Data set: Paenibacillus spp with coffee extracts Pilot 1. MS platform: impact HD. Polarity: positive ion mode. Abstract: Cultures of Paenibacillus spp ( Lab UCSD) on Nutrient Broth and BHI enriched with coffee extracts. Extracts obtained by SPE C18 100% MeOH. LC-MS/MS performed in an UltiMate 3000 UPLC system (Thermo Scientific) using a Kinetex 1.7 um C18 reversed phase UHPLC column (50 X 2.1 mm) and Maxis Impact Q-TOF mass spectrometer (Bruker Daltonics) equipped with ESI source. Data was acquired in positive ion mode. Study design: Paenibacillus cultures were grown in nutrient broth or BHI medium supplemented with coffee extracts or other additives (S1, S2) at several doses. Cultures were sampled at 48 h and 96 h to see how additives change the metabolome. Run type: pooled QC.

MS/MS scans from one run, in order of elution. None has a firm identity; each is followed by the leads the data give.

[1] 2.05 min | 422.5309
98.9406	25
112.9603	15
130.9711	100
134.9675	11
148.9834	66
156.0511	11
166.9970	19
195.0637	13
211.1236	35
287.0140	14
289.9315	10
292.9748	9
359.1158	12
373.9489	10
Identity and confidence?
Reads as inorganic or metal-containing ion. Confidence 0.80.

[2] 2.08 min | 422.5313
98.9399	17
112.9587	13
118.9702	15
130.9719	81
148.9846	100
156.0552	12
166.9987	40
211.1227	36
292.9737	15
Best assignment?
Reads as inorganic or metal-containing ion. Confidence 0.80.

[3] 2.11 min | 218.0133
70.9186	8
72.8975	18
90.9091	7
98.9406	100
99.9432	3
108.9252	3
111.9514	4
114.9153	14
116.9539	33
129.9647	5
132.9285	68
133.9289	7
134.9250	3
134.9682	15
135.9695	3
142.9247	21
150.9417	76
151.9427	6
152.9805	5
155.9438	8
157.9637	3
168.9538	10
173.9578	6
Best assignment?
Reads as inorganic or metal-containing ion. Confidence 0.80.

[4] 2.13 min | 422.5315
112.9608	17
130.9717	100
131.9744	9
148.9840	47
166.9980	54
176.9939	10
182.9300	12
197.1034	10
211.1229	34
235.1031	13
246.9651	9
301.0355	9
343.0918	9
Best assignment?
Reads as inorganic or metal-containing ion. Confidence 0.80.

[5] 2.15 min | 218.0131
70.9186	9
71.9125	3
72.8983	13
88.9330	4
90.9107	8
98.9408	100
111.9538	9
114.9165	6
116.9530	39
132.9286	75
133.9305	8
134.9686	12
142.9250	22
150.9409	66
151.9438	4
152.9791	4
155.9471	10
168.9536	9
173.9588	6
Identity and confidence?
Reads as inorganic or metal-containing ion. Confidence 0.80.

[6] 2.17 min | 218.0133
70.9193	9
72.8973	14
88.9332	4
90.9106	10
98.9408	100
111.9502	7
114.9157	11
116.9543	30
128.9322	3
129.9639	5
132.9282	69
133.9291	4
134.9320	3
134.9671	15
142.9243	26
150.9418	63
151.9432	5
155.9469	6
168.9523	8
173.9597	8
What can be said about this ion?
Reads as inorganic or metal-containing ion. Confidence 0.80.

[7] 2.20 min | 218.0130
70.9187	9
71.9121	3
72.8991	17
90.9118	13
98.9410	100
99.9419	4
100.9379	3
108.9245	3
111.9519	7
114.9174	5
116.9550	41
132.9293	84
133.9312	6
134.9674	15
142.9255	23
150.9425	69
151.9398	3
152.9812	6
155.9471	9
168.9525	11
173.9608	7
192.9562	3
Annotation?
Reads as inorganic or metal-containing ion. Confidence 0.80.

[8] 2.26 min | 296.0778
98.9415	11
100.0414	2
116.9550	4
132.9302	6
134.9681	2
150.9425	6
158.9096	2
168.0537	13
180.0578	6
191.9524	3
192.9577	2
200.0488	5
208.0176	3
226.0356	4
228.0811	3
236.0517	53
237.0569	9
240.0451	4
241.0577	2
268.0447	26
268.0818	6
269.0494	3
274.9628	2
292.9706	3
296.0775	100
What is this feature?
Losses from the precursor: CO to 268.0818, C2H4 to 268.0447.

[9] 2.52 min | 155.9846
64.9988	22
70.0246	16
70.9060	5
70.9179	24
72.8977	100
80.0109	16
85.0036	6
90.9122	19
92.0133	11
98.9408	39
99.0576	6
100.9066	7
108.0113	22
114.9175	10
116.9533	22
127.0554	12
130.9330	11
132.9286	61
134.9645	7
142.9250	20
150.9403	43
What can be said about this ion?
Reads as inorganic or metal-containing ion. Confidence 0.80.

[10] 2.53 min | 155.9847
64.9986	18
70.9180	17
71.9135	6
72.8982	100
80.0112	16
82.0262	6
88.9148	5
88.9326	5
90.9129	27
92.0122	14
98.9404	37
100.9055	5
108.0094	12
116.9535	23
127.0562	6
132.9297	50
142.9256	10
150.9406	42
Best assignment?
Reads as inorganic or metal-containing ion. Confidence 0.80.

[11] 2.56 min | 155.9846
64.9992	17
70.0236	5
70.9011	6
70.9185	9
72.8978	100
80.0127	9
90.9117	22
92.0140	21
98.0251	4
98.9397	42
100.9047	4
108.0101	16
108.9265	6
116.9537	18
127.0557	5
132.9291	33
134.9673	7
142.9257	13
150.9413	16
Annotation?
Reads as inorganic or metal-containing ion. Confidence 0.80.

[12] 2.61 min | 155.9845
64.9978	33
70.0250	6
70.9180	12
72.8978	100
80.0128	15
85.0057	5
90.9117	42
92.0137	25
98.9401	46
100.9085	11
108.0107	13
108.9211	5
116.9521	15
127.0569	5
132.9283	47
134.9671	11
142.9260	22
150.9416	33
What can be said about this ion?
Reads as inorganic or metal-containing ion. Confidence 0.80.

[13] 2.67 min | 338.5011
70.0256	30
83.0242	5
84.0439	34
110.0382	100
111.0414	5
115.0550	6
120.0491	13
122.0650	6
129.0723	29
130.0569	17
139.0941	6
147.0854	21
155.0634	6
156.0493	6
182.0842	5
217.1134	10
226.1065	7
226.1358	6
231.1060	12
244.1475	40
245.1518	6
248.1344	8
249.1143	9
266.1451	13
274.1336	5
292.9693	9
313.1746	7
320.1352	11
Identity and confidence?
Fragments with one fitting formula: 115.0550 C9H7+, 84.0439 C4H6NO+, 83.0242 C3H3N2O+. Commonly read as 84.0439 (glutamate or glutamine fragment), though other structures fit.

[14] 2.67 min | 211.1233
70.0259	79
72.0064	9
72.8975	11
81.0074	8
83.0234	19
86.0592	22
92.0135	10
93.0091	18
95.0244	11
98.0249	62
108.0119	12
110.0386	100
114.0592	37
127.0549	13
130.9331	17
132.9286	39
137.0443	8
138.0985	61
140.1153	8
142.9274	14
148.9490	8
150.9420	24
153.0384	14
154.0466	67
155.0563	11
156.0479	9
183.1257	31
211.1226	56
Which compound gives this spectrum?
Fragments with one fitting formula: 127.0549 C10H7+.

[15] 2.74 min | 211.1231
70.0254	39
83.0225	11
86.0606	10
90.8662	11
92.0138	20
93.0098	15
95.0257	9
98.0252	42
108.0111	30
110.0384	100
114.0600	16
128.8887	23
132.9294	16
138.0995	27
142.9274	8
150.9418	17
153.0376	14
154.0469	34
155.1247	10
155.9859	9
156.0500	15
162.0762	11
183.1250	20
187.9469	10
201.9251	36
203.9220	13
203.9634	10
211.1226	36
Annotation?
No annotation.

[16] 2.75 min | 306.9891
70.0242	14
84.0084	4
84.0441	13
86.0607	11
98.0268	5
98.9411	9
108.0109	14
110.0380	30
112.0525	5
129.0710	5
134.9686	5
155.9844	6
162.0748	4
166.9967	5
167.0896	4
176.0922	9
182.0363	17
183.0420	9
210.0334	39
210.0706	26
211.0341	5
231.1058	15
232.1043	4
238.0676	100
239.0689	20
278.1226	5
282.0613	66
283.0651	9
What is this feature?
Fragments with one fitting formula: 86.0607 C4H8NO+, 84.0441 C4H6NO+.

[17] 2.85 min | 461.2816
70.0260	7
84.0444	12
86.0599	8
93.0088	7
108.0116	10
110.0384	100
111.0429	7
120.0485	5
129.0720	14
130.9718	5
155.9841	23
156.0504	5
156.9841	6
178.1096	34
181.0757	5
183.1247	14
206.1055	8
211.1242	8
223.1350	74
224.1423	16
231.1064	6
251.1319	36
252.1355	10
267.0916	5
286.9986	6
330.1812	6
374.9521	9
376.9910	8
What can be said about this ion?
Fragments with one fitting formula: 86.0599 C4H8NO+, 84.0444 C4H6NO+.

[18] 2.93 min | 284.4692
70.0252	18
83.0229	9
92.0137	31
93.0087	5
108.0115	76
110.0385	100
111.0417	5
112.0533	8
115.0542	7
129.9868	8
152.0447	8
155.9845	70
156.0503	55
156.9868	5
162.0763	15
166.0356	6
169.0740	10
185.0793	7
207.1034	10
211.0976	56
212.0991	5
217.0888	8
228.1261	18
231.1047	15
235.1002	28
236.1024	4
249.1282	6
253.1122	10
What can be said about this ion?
No confident match or formula.

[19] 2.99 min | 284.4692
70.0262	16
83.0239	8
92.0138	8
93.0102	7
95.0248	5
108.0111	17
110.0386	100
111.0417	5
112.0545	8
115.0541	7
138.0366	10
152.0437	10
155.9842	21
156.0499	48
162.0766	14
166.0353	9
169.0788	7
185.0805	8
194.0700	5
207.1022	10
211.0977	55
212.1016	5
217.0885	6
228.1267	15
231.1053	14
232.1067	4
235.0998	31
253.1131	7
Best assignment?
Fragments with one fitting formula: 83.0239 C3H3N2O+.
